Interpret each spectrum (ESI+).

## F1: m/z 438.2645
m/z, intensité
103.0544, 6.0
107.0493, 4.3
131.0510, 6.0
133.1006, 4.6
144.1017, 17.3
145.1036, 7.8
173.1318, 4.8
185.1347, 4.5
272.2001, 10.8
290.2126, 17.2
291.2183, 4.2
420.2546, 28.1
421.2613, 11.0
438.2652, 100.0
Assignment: Precursor loses H2O to 420.2546. Ion formula probably C27H36NO4+. Estimated probability 0.50. RT = 302 s

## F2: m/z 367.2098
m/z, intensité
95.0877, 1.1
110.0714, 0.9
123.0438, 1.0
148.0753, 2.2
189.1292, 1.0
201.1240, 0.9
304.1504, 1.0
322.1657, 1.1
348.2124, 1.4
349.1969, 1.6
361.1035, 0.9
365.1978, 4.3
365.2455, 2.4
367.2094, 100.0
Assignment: Ion formula probably C18H32NaO6+. This scan alone may not settle the call. RT = 240 s

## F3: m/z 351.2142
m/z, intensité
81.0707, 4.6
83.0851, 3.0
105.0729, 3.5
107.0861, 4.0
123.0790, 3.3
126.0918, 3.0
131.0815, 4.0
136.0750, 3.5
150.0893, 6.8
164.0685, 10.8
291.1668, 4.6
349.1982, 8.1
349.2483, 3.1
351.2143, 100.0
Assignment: Small ions: 131.0815 C5H11N2O2+, 126.0918 C7H12NO+, 107.0861 C8H11+, 81.0707 C6H9+. Formula: undetermined. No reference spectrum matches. RT = 257 s

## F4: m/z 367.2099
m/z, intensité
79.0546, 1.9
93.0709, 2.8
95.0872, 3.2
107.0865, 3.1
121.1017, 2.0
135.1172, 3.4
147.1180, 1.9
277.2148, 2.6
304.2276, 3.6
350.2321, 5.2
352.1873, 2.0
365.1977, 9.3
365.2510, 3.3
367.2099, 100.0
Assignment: Small ions: 135.1172 C10H15+, 121.1017 C9H13+, 107.0865 C8H11+, 93.0709 C7H9+, 79.0546 C6H7+. Formula: undetermined. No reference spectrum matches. RT = 247 s

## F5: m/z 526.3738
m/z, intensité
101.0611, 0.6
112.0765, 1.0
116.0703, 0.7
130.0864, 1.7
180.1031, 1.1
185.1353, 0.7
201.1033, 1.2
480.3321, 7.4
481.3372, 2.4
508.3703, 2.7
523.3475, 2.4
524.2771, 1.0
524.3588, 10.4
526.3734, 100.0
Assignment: Precursor loses C2H6O to 480.3321. Small ions: 116.0703 C5H10NO2+, 112.0765 C6H10NO+. Formula: undetermined. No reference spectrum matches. RT = 274 s

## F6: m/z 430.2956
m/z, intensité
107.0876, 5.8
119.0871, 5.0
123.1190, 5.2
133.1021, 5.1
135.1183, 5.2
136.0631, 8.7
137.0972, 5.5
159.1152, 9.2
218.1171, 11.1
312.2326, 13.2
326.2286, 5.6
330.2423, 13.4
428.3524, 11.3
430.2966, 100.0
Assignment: Assigned ions: 312.2326 C21H30NO+, 137.0972 C9H13O+. Ion formula probably C26H40NO4+. RT = 305 s

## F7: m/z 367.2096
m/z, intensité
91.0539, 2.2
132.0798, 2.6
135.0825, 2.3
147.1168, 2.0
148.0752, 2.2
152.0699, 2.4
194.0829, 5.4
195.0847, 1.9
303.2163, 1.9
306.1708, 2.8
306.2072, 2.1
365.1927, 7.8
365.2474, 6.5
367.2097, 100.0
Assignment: Ion formula probably C18H32NaO6+. This scan alone may not settle the call. RT = 237 s

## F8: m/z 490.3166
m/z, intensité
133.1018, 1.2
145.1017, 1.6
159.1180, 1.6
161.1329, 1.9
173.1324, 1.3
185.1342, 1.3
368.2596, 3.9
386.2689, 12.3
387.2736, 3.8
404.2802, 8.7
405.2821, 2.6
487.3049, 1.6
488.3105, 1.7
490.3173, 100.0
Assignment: Ion formula probably C28H44NO6+. This scan alone may not settle the call. Estimated probability 0.70. RT = 285 s

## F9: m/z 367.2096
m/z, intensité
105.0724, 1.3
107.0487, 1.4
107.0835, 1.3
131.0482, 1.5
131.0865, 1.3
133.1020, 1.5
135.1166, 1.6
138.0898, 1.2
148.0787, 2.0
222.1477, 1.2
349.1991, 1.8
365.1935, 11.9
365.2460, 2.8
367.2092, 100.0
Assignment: Precursor loses H2O to 349.1991. Main product ions: 349.1991 C18H30NaO5+, 135.1166 C10H15+, 133.1020 C10H13+, 131.0865 C10H11+, 107.0487 C7H7O+. Ion formula probably C18H32NaO6+. RT = 243 s

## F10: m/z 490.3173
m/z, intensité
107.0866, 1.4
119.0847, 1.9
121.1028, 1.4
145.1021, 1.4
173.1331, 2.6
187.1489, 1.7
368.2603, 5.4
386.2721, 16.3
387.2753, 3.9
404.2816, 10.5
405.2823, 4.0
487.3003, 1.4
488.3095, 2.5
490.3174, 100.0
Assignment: Ion formula probably C28H44NO6+. This scan alone may not settle the call. Estimated probability 0.71. RT = 287 s

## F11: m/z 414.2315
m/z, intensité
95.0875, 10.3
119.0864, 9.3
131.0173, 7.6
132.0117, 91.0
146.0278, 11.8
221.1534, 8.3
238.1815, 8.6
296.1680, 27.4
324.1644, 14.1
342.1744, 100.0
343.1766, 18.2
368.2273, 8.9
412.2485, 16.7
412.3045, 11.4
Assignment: Fragments: 342.1744 C17H28NO4S+, 324.1644 C17H26NO3S+, 296.1680 C16H26NO2S+, 146.0278 C5H8NO2S+, 132.0117 C4H6NO2S+, 119.0864 C9H11+. Ion C21H36NO5S+, likely [M+H]+ of C21H35NO5S; structure open. Estimated probability 0.72. RT = 274 s

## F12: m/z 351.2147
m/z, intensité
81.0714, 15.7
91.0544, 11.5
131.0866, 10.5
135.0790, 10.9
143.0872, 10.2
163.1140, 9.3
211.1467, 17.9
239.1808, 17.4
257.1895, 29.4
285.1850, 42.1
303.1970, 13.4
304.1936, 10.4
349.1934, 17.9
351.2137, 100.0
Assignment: Small ions: 131.0866 C10H11+, 91.0544 C7H7+. Formula: undetermined. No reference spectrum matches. RT = 254 s

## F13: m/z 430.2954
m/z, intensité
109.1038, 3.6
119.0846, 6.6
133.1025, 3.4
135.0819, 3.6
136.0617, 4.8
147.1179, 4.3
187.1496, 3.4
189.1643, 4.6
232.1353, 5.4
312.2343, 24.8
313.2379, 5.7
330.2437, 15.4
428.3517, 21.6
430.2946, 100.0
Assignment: Small ions: 147.1179 C11H15+. Formula: undetermined. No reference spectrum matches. RT = 303 s

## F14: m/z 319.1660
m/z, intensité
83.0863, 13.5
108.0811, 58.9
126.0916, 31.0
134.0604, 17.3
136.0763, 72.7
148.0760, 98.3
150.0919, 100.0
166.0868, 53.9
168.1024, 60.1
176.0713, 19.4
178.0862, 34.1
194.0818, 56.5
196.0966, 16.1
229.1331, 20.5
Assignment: Assigned ions: 150.0919 C9H12NO+, 148.0760 C9H10NO+. Ion formula probably C17H23N2O4+. Estimated probability 0.72. RT = 238 s

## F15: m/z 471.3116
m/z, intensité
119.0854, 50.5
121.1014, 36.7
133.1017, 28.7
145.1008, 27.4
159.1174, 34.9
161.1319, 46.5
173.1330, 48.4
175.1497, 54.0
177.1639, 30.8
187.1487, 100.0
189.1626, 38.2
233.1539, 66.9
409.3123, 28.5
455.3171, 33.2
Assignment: Fragment formulas: 233.1539 C15H21O2+, 187.1487 C14H19+, 175.1497 C13H19+. Ion formula probably C29H43O5+. Estimated probability 0.81. RT = 301 s

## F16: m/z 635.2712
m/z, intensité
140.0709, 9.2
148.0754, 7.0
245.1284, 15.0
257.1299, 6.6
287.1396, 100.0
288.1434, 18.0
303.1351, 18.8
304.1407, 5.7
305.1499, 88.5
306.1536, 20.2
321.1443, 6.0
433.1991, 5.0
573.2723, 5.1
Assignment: Fragments: 305.1499 C16H21N2O4+, 287.1396 C16H19N2O3+. Ion C33H39N4O9+, likely [M+H]+ of C33H38N4O9; structure open. Class: Tetrapyrroles and derivatives. Estimated probability 0.76. RT = 240 s

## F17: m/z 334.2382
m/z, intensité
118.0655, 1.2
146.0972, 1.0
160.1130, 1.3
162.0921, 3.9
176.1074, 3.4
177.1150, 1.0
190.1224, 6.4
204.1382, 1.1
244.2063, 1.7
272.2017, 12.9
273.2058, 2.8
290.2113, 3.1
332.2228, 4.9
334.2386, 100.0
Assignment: Fragment formulas: 290.2113 C18H28NO2+, 272.2017 C18H26NO+, 176.1074 C11H14NO+, 162.0921 C10H12NO+. Ion C20H32NO3+, likely [M+H]+ of C20H31NO3; structure open. Estimated probability 0.85. RT = 258 s

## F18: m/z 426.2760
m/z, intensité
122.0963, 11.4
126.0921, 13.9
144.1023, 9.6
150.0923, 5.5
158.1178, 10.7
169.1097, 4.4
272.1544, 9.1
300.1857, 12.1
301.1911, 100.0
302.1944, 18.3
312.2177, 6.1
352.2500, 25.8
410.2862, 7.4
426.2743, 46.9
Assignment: Small ions: 150.0923 C9H12NO+, 126.0921 C7H12NO+, 122.0963 C8H12N+. Formula: undetermined. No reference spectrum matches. RT = 269 s

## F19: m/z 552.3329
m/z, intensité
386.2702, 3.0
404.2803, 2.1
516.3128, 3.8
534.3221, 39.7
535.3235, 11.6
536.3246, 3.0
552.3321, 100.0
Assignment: Precursor loses H2O to 534.3221. Assigned ions: 534.3221 C33H44NO5+, 516.3128 C33H42NO4+, 386.2702 C24H36NO3+. Ion formula probably C33H46NO6+. Estimated probability 0.82. RT = 311 s

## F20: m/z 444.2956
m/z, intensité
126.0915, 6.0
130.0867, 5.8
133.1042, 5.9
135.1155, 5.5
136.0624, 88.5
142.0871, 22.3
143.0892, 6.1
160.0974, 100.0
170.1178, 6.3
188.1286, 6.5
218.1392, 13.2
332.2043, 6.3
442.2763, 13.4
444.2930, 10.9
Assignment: Ion formula probably C23H42NO7+. This scan alone may not settle the call. Estimated probability 0.87. RT = 253 s

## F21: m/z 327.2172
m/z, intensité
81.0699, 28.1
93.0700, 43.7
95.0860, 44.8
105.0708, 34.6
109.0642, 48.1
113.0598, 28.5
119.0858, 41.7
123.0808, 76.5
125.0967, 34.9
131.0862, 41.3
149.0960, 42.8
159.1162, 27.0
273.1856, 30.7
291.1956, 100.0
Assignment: Precursor loses 2 H2O to 291.1956, 3 H2O to 273.1856. Peaks explained: 291.1956 C18H27O3+, 123.0808 C8H11O+, 95.0860 C7H11+, 93.0700 C7H9+. Ion C18H31O5+, likely [M+H]+ of C18H30O5; structure open. Estimated probability 0.83. RT = 248 s

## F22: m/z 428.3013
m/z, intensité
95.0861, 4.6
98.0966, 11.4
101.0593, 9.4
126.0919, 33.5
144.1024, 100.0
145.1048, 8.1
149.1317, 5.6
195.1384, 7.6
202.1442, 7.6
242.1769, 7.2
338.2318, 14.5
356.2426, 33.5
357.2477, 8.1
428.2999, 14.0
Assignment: Peaks explained: 202.1442 C10H20NO3+, 195.1384 C12H19O2+, 144.1024 C7H14NO2+, 126.0919 C7H12NO+, 101.0593 C5H9O2+, 98.0966 C6H12N+. Ion formula probably C23H42NO6+. Estimated probability 0.70. RT = 259 s

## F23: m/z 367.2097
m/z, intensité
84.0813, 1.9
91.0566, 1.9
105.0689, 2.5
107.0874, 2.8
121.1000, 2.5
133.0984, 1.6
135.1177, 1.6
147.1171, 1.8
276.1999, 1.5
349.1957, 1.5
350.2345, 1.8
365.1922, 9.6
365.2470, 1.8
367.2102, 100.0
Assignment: Small ions: 147.1171 C11H15+, 135.1177 C10H15+, 84.0813 C5H10N+. Formula: undetermined. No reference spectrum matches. RT = 249 s

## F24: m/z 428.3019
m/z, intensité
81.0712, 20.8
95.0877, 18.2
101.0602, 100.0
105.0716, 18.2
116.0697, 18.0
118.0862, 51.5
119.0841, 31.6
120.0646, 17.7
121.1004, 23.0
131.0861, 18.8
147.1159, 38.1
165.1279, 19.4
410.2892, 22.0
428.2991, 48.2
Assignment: Fragments: 165.1279 C11H17O+, 131.0861 C10H11+, 101.0602 C5H9O2+, 81.0712 C6H9+. Ion formula probably C23H42NO6+. RT = 250 s

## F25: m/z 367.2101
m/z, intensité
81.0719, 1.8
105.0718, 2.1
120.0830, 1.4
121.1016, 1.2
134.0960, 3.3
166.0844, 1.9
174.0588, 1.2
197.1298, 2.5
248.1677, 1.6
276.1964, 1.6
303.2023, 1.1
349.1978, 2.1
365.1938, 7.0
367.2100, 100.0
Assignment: Ion formula probably C18H32NaO6+. RT = 244 s

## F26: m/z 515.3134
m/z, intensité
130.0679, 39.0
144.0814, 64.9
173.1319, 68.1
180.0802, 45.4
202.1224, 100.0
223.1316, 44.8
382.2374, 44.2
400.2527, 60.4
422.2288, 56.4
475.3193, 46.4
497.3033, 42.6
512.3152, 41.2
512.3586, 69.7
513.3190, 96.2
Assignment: Precursor loses H2O to 497.3033. Main product ions: 497.3033 C29H41N2O5+, 382.2374 C24H32NO3+, 144.0814 C10H10N+. Ion formula probably C29H43N2O6+. RT = 276 s

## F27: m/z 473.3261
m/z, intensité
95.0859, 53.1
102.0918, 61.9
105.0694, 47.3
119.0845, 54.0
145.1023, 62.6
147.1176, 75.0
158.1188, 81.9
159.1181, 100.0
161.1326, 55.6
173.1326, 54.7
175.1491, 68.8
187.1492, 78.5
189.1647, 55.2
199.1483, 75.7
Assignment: Ion C29H45O5+, likely [M+H]+ of C29H44O5; structure open. Estimated probability 0.82. RT = 284 s

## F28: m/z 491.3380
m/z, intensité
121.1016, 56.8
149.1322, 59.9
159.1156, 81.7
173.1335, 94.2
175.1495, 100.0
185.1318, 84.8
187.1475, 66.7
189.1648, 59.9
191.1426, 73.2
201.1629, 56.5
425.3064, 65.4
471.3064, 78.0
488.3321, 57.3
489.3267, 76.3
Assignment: Main product ions: 425.3064 C28H41O3+, 189.1648 C14H21+, 175.1495 C13H19+, 173.1335 C13H17+, 149.1322 C11H17+, 121.1016 C9H13+. Composition C29H47O6+; not identified further. RT = 297 s

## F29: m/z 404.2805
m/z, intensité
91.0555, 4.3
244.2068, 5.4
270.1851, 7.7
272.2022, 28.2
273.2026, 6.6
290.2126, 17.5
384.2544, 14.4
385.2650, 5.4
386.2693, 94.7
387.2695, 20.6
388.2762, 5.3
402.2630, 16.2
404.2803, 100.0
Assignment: Precursor loses H2O to 386.2693. Ion formula probably C24H38NO4+. This scan alone may not settle the call. Estimated probability 0.76. RT = 296 s

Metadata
Species: Ceratotherium simum simum
Instrument: maXis
Preparation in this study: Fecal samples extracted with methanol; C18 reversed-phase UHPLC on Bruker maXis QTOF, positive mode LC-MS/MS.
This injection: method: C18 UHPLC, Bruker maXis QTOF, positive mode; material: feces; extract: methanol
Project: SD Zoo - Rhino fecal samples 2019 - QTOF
